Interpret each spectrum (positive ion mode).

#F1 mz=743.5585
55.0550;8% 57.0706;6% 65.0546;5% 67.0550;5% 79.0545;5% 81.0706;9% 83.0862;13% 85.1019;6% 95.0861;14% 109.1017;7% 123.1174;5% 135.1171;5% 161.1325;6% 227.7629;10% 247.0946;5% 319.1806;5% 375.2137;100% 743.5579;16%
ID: By mass alone: 109.1017 C8H13+, 95.0861 C7H11+, 85.1019 C6H13+, 83.0862 C6H11+, 81.0706 C6H9+. Retention time: 1321 s.

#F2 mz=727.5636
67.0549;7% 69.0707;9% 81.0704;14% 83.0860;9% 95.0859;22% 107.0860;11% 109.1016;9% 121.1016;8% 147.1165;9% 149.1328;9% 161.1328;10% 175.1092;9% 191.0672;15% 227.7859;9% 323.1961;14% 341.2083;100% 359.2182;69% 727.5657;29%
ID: Best ion formula, uncertain: C47H76NaO4+. Retention time: 1321 s.

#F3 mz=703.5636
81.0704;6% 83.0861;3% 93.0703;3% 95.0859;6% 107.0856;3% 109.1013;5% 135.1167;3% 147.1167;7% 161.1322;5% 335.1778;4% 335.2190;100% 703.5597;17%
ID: Best ion formula, uncertain: C45H76NaO4+. Retention time: 1346 s.

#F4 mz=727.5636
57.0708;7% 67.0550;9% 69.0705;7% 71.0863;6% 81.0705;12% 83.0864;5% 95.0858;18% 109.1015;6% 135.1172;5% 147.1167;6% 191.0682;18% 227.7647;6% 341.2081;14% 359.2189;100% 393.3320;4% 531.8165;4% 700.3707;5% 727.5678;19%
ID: Best ion formula, uncertain: C47H76NaO4+. Retention time: 1351 s.

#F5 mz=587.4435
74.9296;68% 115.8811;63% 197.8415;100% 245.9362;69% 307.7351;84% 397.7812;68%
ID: Best ion formula, uncertain: C33H64O6P+. A better scan would help confirm this. Retention time: 1287 s.

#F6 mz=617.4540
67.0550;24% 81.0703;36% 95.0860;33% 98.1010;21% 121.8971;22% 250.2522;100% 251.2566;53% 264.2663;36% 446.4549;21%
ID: Best ion formula, uncertain: C34H66O7P+. A better scan would help confirm this. Much of the strong signal is not assigned to this ion. Retention time: 1366 s.

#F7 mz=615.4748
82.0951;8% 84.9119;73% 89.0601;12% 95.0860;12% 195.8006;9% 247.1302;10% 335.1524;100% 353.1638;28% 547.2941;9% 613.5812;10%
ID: By mass alone: 95.0860 C7H11+, 89.0601 C4H9O2+. Retention time: 1297 s.

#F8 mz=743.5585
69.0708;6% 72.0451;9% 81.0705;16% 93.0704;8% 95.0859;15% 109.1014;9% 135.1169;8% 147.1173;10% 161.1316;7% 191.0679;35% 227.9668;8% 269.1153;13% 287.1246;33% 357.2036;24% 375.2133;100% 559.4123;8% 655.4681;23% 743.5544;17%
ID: Best ion formula, uncertain: C47H76NaO5+. Retention time: 1275 s.

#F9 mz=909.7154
67.0551;59% [C5H7+] 69.0707;82% [C5H9+] 71.0863;46% [C5H11+] 79.0549;20% [C6H7+] 81.0705;77% [C6H9+] 83.0861;61% [C6H11+] 85.1018;24% [C6H13+] 93.0704;30% [C7H9+] 95.0860;100% [C7H11+] 97.1017;45% [C7H13+] 109.1015;56% [C8H13+] 111.1171;18% [C8H15+] 121.1015;37% [C9H13+] 135.1168;38% [C10H15+] 603.5327;38% 605.5491;62% [C37H74NaO4+] 625.5178;37% [C39H70NaO4+] 627.5302;39%
ID: Best ion formula, uncertain: C55H98NaO8+. Retention time: 1348 s.

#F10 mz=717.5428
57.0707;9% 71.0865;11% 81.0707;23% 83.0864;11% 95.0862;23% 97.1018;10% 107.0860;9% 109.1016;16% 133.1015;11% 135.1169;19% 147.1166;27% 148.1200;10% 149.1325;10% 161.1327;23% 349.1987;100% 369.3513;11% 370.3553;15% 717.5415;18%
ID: By mass alone: 161.1327 C12H17+, 133.1015 C10H13+, 109.1016 C8H13+, 107.0860 C8H11+, 97.1018 C7H13+, 95.0862 C7H11+. Retention time: 1274 s.

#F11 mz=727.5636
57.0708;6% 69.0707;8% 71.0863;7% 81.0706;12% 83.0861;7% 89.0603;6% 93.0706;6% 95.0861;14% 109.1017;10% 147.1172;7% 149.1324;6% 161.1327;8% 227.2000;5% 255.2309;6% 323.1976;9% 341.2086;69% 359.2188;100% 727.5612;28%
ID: Best ion formula, uncertain: C47H76NaO4+. Retention time: 1293 s.

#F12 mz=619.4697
55.0551;50% [C4H7+] 57.0710;42% [C4H9+] 67.0551;77% [C5H7+] 69.0707;74% [C5H9+] 81.0708;99% [C6H9+] 83.0862;49% [C6H11+] 85.1016;27% [C6H13+] 87.9597;27% 95.0863;100% [C7H11+] 109.1015;38% [C8H13+] 133.0852;31% 135.1165;28% [C10H15+] 159.1165;35% [C12H15+] 265.7115;28% 306.0867;27% 461.4514;28% 509.8025;29%
ID: A weak lead: PA O-31:1, C34H67O7P, [M+H]+. A better scan would help confirm this. Retention time: 1264 s.

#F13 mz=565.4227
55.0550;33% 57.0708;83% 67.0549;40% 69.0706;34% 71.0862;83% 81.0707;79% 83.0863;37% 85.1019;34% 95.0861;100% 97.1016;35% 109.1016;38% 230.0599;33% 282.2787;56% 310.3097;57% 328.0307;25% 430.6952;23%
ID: By mass alone: 109.1016 C8H13+, 97.1016 C7H13+, 95.0861 C7H11+, 85.1019 C6H13+, 83.0863 C6H11+, 81.0707 C6H9+, 71.0862 C5H11+, 69.0706 C5H9+, 67.0549 C5H7+. Retention time: 1341 s.

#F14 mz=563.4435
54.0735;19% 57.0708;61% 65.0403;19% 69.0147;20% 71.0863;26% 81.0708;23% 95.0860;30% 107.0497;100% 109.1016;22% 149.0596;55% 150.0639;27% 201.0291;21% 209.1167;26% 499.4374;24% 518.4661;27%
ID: By mass alone: 109.1016 C8H13+, 107.0497 C7H7O+, 95.0860 C7H11+. Retention time: 1332 s.

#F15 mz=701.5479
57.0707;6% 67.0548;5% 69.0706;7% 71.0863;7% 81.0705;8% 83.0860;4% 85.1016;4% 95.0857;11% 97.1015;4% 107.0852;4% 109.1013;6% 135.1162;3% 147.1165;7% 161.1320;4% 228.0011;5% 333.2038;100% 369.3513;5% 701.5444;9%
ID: Best ion formula, uncertain: C45H74NaO4+. Retention time: 1362 s.

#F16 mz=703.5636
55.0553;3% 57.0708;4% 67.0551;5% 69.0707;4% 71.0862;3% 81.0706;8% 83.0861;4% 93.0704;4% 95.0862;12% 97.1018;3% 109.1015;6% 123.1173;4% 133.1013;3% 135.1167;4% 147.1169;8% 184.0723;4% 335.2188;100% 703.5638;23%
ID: Best ion formula, uncertain: C45H76NaO4+. Retention time: 1320 s.

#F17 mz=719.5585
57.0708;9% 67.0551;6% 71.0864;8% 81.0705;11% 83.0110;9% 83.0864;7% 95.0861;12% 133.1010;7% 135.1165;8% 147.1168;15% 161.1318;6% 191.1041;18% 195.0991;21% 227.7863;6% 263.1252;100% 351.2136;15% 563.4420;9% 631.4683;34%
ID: Best ion formula, uncertain: C45H76NaO5+. Retention time: 1346 s.

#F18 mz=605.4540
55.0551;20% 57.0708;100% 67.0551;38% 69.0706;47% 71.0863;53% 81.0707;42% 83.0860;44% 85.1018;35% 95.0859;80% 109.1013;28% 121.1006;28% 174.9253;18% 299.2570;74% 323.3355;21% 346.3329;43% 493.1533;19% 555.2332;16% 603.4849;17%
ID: By mass alone: 109.1013 C8H13+, 95.0859 C7H11+, 85.1018 C6H13+, 83.0860 C6H11+, 81.0707 C6H9+, 71.0863 C5H11+. Retention time: 1278 s.

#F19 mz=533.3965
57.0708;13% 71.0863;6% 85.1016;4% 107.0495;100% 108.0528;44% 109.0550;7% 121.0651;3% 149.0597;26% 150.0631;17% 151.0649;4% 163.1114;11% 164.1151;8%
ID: By mass alone: 107.0495 C7H7O+, 71.0863 C5H11+. Retention time: 1301 s.

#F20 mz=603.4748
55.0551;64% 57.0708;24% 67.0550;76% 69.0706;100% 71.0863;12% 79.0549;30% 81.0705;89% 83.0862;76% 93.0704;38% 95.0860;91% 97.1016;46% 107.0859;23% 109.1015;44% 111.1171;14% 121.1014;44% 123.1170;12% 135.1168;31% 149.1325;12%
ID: By mass alone: 123.1170 C9H15+, 121.1014 C9H13+, 111.1171 C8H15+, 109.1015 C8H13+, 107.0859 C8H11+, 97.1016 C7H13+, 95.0860 C7H11+, 93.0704 C7H9+, 83.0862 C6H11+, 81.0705 C6H9+, 79.0549 C6H7+, 69.0706 C5H9+. Retention time: 1320 s.

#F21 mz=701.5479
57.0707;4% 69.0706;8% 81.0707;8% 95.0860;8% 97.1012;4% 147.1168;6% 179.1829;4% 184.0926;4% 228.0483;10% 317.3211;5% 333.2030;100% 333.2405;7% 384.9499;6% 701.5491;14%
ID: Best ion formula, uncertain: C45H74NaO4+. Retention time: 1293 s.

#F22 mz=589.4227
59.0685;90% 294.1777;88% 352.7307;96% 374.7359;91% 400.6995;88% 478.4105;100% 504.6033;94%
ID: Best ion formula, uncertain: C32H62O7P+. A better scan would help confirm this. Retention time: 1315 s.

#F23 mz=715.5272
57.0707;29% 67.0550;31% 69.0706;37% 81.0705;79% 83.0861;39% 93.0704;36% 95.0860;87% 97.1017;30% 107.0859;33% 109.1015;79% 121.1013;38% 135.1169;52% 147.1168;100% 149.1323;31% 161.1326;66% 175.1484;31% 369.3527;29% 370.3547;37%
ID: By mass alone: 121.1013 C9H13+, 109.1015 C8H13+, 107.0859 C8H11+, 97.1017 C7H13+, 95.0860 C7H11+, 93.0704 C7H9+, 83.0861 C6H11+, 81.0705 C6H9+, 69.0706 C5H9+. Retention time: 1354 s.

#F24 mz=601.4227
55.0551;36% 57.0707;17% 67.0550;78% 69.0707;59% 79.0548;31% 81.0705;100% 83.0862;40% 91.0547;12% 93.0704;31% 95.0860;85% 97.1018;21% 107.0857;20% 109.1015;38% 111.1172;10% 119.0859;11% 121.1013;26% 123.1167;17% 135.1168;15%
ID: By mass alone: 121.1013 C9H13+, 119.0859 C9H11+, 111.1172 C8H15+, 109.1015 C8H13+, 107.0857 C8H11+, 97.1018 C7H13+, 95.0860 C7H11+, 93.0704 C7H9+, 91.0547 C7H7+, 83.0862 C6H11+, 81.0705 C6H9+, 79.0548 C6H7+. Retention time: 1260 s.

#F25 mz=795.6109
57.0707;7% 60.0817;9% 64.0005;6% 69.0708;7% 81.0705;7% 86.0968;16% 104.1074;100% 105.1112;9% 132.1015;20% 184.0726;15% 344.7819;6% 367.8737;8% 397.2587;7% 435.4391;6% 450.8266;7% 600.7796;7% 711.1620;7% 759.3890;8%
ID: By mass alone: 104.1074 C5H14NO+, 86.0968 C5H12N+, 81.0705 C6H9+. Retention time: 1331 s.

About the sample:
Organism or sample type: Homo sapiens
MS platform: Q Exactive Plus
Study design: Blood plasma lipid extracts from lean non-diabetic, obese non-diabetic and obese type 2 diabetic individuals were profiled to identify and quantify oxidized complex lipids (epilipidome). The design compares three phenotype groups with about 50 individuals each.
Material: blood plasma
Extract: MTBE/methanol
Study: Epilipidomics platform for holistic profiling of oxidized complex lipids in blood plasma of obese individuals
